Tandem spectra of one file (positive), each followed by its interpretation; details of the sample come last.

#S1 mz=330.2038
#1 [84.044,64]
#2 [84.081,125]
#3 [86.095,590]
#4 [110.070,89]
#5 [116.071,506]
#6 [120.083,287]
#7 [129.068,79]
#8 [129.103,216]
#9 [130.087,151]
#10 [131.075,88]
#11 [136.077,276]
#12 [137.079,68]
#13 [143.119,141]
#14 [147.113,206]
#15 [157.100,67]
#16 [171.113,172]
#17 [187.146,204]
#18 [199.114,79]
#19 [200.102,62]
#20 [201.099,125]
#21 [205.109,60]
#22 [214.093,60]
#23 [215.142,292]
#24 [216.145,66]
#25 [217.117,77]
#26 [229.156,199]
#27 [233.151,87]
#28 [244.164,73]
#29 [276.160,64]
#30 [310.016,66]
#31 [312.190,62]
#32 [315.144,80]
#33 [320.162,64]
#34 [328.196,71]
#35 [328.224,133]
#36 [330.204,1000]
Tentative composition C15H28N3O5+. tR 130 s.
Peaks:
- 84.044: C4H6NO+
- 84.081: C5H10N+
- 86.095: C5H12N+
- 110.070: C5H8N3+
- 116.071: C5H10NO2+
- 120.083: C8H10N+
- 129.068: C5H9N2O2+
- 129.103: C6H13N2O+
- 130.087: C6H12NO2+
- 136.077: C8H10NO+
- 143.119: C7H15N2O+
- 147.113: C6H15N2O2+
- 157.100: C7H13N2O2+
- 171.113: C8H15N2O2+
- 187.146: C9H19N2O2+
- 199.114: C14H15O+
- 200.102: C8H14N3O3+
- 205.109: C9H17O5+
- 217.117: C9H17N2O4+
- 229.156: C11H21N2O3+
- 233.151: C10H21N2O4+ loss of C5H7NO
- 312.190: C15H26N3O4+ loss of H2O
- 330.204: precursor
Structure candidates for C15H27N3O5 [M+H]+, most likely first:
- Ile-Thr-Pro, CCC(C)C(N)C(=O)NC(C(=O)N1CCCC1C(=O)O)C(C)O 0.22
- Leu-Thr-Pro, CC(C)CC(N)C(=O)NC(C(=O)N1CCCC1C(=O)O)C(C)O 0.08
- Thr-Ile-Pro, CCC(C)C(NC(=O)C(N)C(C)O)C(=O)N1CCCC1C(=O)O 0.07
- Thr-Leu-Pro, CC(C)CC(NC(=O)C(N)C(C)O)C(=O)N1CCCC1C(=O)O 0.04
- not listed 0.59

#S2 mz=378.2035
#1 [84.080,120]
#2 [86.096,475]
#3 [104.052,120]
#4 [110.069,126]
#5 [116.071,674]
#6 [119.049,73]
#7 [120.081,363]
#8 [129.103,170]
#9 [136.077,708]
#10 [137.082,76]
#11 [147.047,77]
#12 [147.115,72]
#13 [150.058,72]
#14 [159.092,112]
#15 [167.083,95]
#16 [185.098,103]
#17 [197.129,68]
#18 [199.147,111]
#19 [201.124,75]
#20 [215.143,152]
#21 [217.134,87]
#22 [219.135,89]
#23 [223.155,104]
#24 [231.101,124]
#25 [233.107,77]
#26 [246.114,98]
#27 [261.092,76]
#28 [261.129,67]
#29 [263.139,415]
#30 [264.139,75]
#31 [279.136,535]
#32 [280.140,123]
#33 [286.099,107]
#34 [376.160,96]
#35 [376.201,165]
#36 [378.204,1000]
[M+H]+ of C19H27N3O5; a weak lead is Tyr-Val-Pro, CC(C)C(NC(=O)C(N)Cc1ccc(O)cc1)C(=O)N1CCCC1C(=O)O or something close to it. Class: Carboxylic acids and derivatives. tR 131 s.
Peaks:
- 84.080: C5H10N+
- 86.096: C5H12N+
- 116.071: C5H10NO2+
- 119.049: C8H7O+
- 120.081: C8H10N+
- 129.103: C6H13N2O+
- 136.077: C8H10NO+
- 147.047: C9H7O2+
- 147.115: C6H15N2O2+
- 159.092: C10H11N2+
- 167.083: C8H11N2O2+
- 185.098: C13H13O+
- 197.129: C10H17N2O2+
- 199.147: C15H19+
- 201.124: C9H17N2O3+
- 217.134: C13H17N2O+
- 219.135: C9H19N2O4+
- 223.155: C10H23O5+
- 231.101: C14H15O3+
- 233.107: C16H13N2+
- 246.114: C14H16NO3+
- 263.139: C14H19N2O3+
- 264.139: C18H18NO+
- 279.136: C14H19N2O4+ loss of C5H9NO
- 378.204: precursor
Structure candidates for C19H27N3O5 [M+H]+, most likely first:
- Tyr-Val-Pro, CC(C)C(NC(=O)C(N)Cc1ccc(O)cc1)C(=O)N1CCCC1C(=O)O 0.11
- Val-Tyr-Pro, CC(C)C(N)C(=O)NC(Cc1ccc(O)cc1)C(=O)N1CCCC1C(=O)O 0.08
- not listed 0.81

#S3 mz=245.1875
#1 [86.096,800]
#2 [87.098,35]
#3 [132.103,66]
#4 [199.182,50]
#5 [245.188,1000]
[M+H]+ of C12H24N2O3; a weak lead is H-Leu-Ile-OH, CCC(C)C(NC(=O)C(N)CC(C)C)C(=O)O or something close to it. Class: Carboxylic acids and derivatives. tR 133 s.
Peaks:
- 86.096: C5H12N+
- 132.103: C6H14NO2+
- 199.182: C11H23N2O+ loss of CH2O2
- 245.188: precursor
Structure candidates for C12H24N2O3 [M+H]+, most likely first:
- Isoleucylisoleucine, CCC(C)C(N)C(=O)NC(C(=O)O)C(C)CC 0.06
- Leucylleucine, CC(C)CC(N)C(=O)NC(CC(C)C)C(=O)O 0.05
- H-Leu-Ile-OH, CCC(C)C(NC(=O)C(N)CC(C)C)C(=O)O 0.05
- H-Ile-Leu-OH, CCC(C)C(N)C(=O)NC(CC(C)C)C(=O)O 0.04
- not listed 0.80

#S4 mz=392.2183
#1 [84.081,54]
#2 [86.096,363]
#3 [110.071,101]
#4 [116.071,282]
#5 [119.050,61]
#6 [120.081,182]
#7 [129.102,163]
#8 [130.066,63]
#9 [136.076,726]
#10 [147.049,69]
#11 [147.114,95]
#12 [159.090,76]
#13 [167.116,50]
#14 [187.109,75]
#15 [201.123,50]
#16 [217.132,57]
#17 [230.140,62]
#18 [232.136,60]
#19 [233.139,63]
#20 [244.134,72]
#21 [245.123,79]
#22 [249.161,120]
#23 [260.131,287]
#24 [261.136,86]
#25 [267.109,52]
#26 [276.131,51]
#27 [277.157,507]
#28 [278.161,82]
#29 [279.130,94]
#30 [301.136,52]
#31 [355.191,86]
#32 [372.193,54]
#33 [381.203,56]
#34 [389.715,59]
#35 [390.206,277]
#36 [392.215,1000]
Tentative composition C20H30N3O5+. This scan alone may not settle the call. tR 134 s.
Peaks:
- 84.081: C5H10N+
- 86.096: C5H12N+
- 110.071: C5H8N3+
- 116.071: C5H10NO2+
- 119.050: C8H7O+
- 120.081: C8H10N+
- 129.102: C6H13N2O+
- 130.066: C9H8N+
- 136.076: C8H10NO+
- 147.114: C6H15N2O2+
- 187.109: C8H15N2O3+
- 201.123: C9H17N2O3+
- 230.140: C11H20NO4+
- 232.136: C14H18NO2+
- 233.139: C11H21O5+
- 244.134: C15H18NO2+
- 249.161: C14H21N2O2+
- 260.131: C15H18NO3+
- 277.157: C15H21N2O3+
- 392.215: precursor
Structure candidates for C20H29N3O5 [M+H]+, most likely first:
- Leu-Tyr-Pro, CC(C)CC(N)C(=O)NC(Cc1ccc(O)cc1)C(=O)N1CCCC1C(=O)O 0.11
- Ile-Tyr-Pro, CCC(C)C(N)C(=O)NC(Cc1ccc(O)cc1)C(=O)N1CCCC1C(=O)O 0.07
- Tyr-Leu-Pro, CC(C)CC(NC(=O)C(N)Cc1ccc(O)cc1)C(=O)N1CCCC1C(=O)O 0.06
- Tyr-Ile-Pro, CCC(C)C(NC(=O)C(N)Cc1ccc(O)cc1)C(=O)N1CCCC1C(=O)O 0.05
- not listed 0.71

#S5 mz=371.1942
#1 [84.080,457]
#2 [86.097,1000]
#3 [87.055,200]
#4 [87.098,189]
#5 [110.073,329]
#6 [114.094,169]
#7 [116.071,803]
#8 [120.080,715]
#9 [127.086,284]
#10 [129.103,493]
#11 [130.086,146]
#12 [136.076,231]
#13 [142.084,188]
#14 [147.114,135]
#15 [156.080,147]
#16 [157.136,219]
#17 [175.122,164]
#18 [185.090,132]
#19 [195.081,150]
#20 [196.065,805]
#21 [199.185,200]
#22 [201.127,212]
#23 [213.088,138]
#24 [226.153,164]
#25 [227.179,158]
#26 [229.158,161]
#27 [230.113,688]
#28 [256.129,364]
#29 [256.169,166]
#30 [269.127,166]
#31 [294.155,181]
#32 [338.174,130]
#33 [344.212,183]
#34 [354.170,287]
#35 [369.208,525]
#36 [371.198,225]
Tentative composition C16H27N4O6+. The call may need more than this one scan. tR 135 s.
Peaks:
- 84.080: C5H10N+
- 86.097: C5H12N+
- 87.055: C3H7N2O+
- 110.073: C5H8N3+
- 116.071: C5H10NO2+
- 120.080: C8H10N+
- 127.086: C6H11N2O+
- 129.103: C6H13N2O+
- 130.086: C6H12NO2+
- 136.076: C8H10NO+
- 147.114: C6H15N2O2+
- 156.080: C11H10N+
- 175.122: C11H15N2+
- 195.081: C14H11O+
- 213.088: C9H13N2O4+
- 227.179: C12H23N2O2+
- 230.113: C9H16N3O4+
- 256.129: C11H18N3O4+
- 269.127: C11H17N4O4+
- 354.170: C16H24N3O6+ loss of NH3
- 371.198: precursor

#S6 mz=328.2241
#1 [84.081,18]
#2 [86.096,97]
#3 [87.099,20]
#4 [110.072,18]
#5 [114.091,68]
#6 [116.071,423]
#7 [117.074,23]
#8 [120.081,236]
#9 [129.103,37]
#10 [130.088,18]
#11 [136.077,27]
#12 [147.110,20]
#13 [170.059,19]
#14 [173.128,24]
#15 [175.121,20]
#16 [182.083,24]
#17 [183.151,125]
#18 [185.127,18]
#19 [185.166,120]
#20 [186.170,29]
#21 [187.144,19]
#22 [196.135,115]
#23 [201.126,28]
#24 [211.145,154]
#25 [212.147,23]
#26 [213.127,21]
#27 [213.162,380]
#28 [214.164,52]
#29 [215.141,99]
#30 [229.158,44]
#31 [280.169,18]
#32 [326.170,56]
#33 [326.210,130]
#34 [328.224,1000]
[M+H]+ of C16H29N3O4; a weak lead is Ile-Val-Pro, CCC(C)C(N)C(=O)NC(C(=O)N1CCCC1C(=O)O)C(C)C or something close to it. Class: Carboxylic acids and derivatives. tR 136 s.
Peaks:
- 84.081: C5H10N+
- 86.096: C5H12N+
- 110.072: C5H8N3+
- 114.091: C6H12NO+
- 116.071: C5H10NO2+
- 120.081: C8H10N+
- 129.103: C6H13N2O+
- 130.088: C6H12NO2+
- 136.077: C8H10NO+
- 173.128: C8H17N2O2+
- 182.083: C9H12NO3+
- 183.151: C10H19N2O+
- 185.166: C10H21N2O+
- 187.144: C9H19N2O2+
- 196.135: C11H18NO2+
- 211.145: C11H19N2O2+
- 213.162: C11H21N2O2+
- 215.141: C10H19N2O3+
- 280.169: C14H22N3O3+ loss of C2H8O
- 328.224: precursor
Structure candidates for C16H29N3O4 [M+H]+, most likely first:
- Leu-Val-Pro, CC(C)CC(N)C(=O)NC(C(=O)N1CCCC1C(=O)O)C(C)C 0.06
- Ile-Val-Pro, CCC(C)C(N)C(=O)NC(C(=O)N1CCCC1C(=O)O)C(C)C 0.06
- not listed 0.88

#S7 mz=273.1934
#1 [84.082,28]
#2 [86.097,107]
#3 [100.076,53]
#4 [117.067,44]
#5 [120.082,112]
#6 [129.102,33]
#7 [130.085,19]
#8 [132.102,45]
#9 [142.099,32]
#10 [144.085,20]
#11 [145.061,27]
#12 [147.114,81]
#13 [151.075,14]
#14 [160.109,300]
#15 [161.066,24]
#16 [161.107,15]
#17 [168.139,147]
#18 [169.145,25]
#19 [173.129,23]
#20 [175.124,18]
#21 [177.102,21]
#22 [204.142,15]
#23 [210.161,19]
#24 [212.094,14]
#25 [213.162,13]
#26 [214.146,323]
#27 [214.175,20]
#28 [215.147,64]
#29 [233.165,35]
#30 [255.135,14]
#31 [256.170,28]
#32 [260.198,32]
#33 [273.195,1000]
Likely formula C12H24N4O3 ([M+H]+, ion C12H25N4O3+). Class: Carboxylic acids and derivatives. This scan alone may not settle the call. tR 138 s.
Peaks:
- 84.082: C5H10N+
- 86.097: C5H12N+
- 100.076: C5H10NO+
- 117.067: C4H9N2O2+
- 120.082: C8H10N+
- 129.102: C6H13N2O+
- 132.102: C6H14NO2+
- 145.061: C5H9N2O3+
- 147.114: C6H15N2O2+
- 151.075: C9H11O2+
- 160.109: C6H14N3O2+
- 161.066: C4H9N4O3+
- 161.107: C10H13N2+
- 168.139: C10H18NO+
- 173.129: C8H17N2O2+
- 175.124: C11H15N2+ loss of CH10N2O3
- 177.102: C10H13N2O+ loss of C2H12N2O2
- 210.161: C11H20N3O+ loss of CH5NO2
- 213.162: C11H21N2O2+ loss of CH4N2O
- 214.146: C11H20NO3+ loss of CH5N3
- 273.195: precursor
Structure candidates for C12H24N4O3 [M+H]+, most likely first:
- CCC(C)C(NC(=O)CCCCNC(=N)N)C(=O)O (in silico) 0.11
- CC(C)CC(NC(=O)CCCCNC(=N)N)C(=O)O (in silico) 0.07
- not listed 0.82

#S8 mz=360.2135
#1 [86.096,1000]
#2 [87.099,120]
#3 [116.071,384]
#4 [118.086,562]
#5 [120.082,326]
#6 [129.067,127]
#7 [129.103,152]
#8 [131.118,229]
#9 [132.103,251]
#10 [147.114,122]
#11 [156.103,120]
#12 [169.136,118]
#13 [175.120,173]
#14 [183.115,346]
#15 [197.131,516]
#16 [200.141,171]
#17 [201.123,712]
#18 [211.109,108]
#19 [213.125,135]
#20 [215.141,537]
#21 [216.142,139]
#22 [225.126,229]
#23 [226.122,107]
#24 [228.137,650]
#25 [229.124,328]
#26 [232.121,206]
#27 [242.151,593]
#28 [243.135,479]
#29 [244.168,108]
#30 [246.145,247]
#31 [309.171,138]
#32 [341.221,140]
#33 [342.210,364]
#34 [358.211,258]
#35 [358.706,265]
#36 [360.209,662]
Ranked ion formulas (unconfirmed): C16H30N3O6+ (score 0.12, explains 87%). Low-mass fragments fit 118.086 C5H12NO2+, 116.071 C5H10NO2+, 86.096 C5H12N+. Possible markers: 86.096 (leucine or isoleucine immonium). tR 140 s.

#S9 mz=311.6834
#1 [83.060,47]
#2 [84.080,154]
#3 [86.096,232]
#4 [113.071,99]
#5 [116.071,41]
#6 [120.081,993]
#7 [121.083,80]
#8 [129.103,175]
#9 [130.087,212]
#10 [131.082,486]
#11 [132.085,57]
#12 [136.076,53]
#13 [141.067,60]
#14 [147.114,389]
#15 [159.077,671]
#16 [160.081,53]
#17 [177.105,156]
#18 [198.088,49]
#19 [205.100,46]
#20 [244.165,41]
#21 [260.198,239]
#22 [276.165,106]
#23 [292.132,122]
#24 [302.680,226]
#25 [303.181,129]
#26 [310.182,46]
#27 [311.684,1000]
Low-mass fragments fit 86.096 C5H12N+, 84.080 C5H10N+. Possible markers: 86.096 (leucine or isoleucine immonium), 84.080 (lysine or pipecolate immonium). tR 141 s.

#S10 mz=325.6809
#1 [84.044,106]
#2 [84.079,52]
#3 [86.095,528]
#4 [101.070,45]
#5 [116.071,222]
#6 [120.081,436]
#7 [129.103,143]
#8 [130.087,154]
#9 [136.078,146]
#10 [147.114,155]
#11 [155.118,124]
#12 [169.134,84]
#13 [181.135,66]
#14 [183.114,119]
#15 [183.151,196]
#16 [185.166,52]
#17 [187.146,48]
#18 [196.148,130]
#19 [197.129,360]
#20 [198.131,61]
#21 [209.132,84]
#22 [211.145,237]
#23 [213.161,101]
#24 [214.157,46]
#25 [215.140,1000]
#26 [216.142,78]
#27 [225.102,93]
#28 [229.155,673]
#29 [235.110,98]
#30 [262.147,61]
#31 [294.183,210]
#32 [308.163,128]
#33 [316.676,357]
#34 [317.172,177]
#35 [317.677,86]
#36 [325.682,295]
Low-mass fragments fit 116.071 C5H10NO2+, 86.095 C5H12N+. Possible markers: 86.095 (leucine or isoleucine immonium). tR 141 s.

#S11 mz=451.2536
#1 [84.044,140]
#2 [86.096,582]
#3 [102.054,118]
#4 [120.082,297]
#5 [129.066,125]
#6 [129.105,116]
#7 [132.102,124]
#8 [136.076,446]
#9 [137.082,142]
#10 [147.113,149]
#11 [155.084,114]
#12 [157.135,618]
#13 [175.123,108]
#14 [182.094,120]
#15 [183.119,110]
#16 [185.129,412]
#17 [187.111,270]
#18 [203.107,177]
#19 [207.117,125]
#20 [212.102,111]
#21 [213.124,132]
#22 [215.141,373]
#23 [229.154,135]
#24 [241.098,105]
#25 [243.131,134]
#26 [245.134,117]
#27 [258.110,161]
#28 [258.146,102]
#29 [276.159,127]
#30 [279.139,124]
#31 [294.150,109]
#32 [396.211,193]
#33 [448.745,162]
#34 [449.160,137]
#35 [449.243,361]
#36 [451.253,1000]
Tentative composition C20H36N4NaO6+. This ion alone may not settle the call. tR 141 s.
Peaks:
- 84.044: C4H6NO+
- 86.096: C5H12N+
- 120.082: C8H10N+
- 132.102: C6H14NO2+
- 136.076: C8H10NO+
- 147.113: C6H15N2O2+
- 157.135: C8H17N2O+
- 183.119: C14H15+
- 451.253: precursor

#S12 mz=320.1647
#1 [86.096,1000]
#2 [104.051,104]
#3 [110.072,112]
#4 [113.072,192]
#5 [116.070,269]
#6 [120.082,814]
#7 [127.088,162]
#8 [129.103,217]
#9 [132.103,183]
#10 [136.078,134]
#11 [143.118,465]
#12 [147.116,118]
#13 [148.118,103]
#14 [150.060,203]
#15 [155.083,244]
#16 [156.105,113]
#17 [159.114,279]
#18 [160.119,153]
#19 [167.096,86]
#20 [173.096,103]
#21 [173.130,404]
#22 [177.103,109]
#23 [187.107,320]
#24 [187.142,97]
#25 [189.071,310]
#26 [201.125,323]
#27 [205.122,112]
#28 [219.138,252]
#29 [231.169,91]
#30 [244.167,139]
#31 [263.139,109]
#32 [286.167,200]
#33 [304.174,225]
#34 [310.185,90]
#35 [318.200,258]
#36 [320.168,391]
Likely formula C16H21N3O4 ([M+H]+, ion C16H22N3O4+). This scan alone may not settle the call. tR 143 s.
Peaks:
- 86.096: C5H12N+
- 104.051: C7H6N+
- 110.072: C5H8N3+
- 113.072: C5H9N2O+
- 116.070: C5H10NO2+
- 120.082: C8H10N+
- 127.088: C6H11N2O+
- 129.103: C6H13N2O+
- 132.103: C6H14NO2+
- 136.078: C8H10NO+
- 143.118: C7H15N2O+
- 147.116: C11H15+
- 155.083: C7H11N2O2+
- 159.114: C7H15N2O2+
- 173.096: C12H13O+
- 173.130: C8H17N2O2+
- 177.103: C10H13N2O+
- 187.107: C8H15N2O3+
- 189.071: C15H9+
- 201.125: C9H17N2O3+
- 219.138: C14H19O2+
- 263.139: C14H19N2O3+ loss of C2H3NO
Structure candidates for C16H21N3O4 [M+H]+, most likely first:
- Gly-Phe-Pro, NCC(=O)NC(Cc1ccccc1)C(=O)N1CCCC1C(=O)O 0.07
- Gly-Pro-Phe, NCC(=O)N1CCCC1C(=O)NC(Cc1ccccc1)C(=O)O 0.07
- not listed 0.86

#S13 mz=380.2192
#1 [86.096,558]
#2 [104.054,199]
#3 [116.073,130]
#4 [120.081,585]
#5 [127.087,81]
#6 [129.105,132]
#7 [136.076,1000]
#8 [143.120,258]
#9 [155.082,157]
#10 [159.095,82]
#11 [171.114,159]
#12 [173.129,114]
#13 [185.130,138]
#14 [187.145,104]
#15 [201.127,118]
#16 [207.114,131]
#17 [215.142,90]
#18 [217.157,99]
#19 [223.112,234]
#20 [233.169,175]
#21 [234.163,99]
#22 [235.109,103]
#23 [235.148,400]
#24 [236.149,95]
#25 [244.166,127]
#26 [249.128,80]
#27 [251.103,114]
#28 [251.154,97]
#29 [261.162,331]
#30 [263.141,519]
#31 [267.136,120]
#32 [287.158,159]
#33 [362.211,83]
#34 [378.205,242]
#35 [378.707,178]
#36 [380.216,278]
Tentative composition C19H30N3O5+. tR 143 s.
Peaks:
- 86.096: C5H12N+
- 116.073: C5H10NO2+
- 120.081: C8H10N+
- 127.087: C6H11N2O+
- 136.076: C8H10NO+
- 143.120: C7H15N2O+
- 155.082: C7H11N2O2+
- 171.114: C8H15N2O2+
- 173.129: C8H17N2O2+
- 185.130: C9H17N2O2+
- 187.145: C9H19N2O2+
- 207.114: C11H15N2O2+
- 215.142: C10H19N2O3+
- 217.157: C10H21N2O3+
- 223.112: C16H15O+
- 235.109: C12H15N2O3+
- 235.148: C18H19+
- 244.166: C11H22N3O3+
- 249.128: C18H17O+
- 251.103: C12H15N2O4+
- 251.154: C17H19N2+
- 261.162: C15H21N2O2+
- 263.141: C14H19N2O3+
- 362.211: C19H28N3O4+ loss of H2O
- 380.216: precursor
Structure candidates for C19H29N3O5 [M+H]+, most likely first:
- Phe-Ile-Thr, CCC(C)C(NC(=O)C(N)Cc1ccccc1)C(=O)NC(C(=O)O)C(C)O 0.05
- Tyr-Val-Val, CC(C)C(NC(=O)C(NC(=O)C(N)Cc1ccc(O)cc1)C(C)C)C(=O)O 0.04
- Val-tyr-val, CC(C)C(N)C(=O)NC(Cc1ccc(O)cc1)C(=O)NC(C(=O)O)C(C)C 0.04
- not listed 0.87

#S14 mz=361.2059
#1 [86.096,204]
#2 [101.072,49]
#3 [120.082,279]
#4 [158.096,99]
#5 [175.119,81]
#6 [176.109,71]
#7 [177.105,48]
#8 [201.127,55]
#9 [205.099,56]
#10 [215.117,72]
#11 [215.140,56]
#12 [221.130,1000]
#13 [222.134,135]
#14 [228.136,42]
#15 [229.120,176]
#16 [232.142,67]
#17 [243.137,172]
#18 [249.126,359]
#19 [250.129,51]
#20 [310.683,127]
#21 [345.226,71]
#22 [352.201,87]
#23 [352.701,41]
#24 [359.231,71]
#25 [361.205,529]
Low-mass fragments fit 120.082 C8H10N+, 86.096 C5H12N+. Possible markers: 120.082 (phenylalanine immonium), 86.096 (leucine or isoleucine immonium). tR 144 s.

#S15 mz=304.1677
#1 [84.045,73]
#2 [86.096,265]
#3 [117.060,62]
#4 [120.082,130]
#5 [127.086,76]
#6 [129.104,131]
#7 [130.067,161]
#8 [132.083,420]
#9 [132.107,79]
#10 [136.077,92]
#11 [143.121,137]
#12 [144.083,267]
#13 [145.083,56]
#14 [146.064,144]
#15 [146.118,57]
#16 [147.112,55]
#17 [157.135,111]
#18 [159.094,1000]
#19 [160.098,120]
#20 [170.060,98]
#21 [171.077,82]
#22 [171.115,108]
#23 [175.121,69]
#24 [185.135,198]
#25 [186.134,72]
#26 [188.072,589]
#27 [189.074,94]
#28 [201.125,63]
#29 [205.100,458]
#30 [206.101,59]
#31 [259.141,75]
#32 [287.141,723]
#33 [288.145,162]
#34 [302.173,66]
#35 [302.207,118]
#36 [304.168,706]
Composition C16H22N3O3+; not identified further. Class: Carboxylic acids and derivatives. tR 145 s.
Peaks:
- 84.045: C4H6NO+
- 86.096: C5H12N+
- 120.082: C8H10N+
- 127.086: C6H11N2O+
- 129.104: C6H13N2O+
- 130.067: C9H8N+
- 132.083: C9H10N+
- 136.077: C8H10NO+
- 144.083: C10H10N+
- 146.118: C7H16NO2+
- 147.112: C6H15N2O2+
- 157.135: C8H17N2O+
- 170.060: C11H8NO+
- 171.077: C7H11N2O3+
- 171.115: C8H15N2O2+
- 185.135: C14H17+
- 188.072: C11H10NO2+
- 201.125: C9H17N2O3+
- 205.100: C11H13N2O2+ loss of C5H9NO
- 287.141: C16H19N2O3+ loss of NH3
- 304.168: precursor

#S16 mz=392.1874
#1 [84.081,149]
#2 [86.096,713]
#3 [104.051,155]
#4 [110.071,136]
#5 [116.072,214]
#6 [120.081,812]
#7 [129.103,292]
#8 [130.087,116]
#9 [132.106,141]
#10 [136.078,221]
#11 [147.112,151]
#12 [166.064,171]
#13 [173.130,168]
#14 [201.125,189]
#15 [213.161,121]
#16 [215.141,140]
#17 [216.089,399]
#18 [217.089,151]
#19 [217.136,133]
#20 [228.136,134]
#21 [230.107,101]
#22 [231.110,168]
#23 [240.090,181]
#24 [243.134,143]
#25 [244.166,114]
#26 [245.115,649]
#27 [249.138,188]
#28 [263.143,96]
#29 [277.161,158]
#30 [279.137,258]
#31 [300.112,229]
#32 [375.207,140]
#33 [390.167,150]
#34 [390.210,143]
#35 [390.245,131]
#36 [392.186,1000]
Losses from the precursor: C5H7NO3 to 263.143. Low-mass fragments fit 147.112 C6H15N2O2+, 116.072 C5H10NO2+, 86.096 C5H12N+, 84.081 C5H10N+. Possible markers: 86.096 (leucine or isoleucine immonium), 84.081 (lysine or pipecolate immonium). tR 145 s.

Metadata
Organism: Mus musculus
MS platform: maXis
Preparation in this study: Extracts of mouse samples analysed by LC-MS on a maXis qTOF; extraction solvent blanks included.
Sample metadata: genotype: Rag1 knockout; model: MUP-uPA
Data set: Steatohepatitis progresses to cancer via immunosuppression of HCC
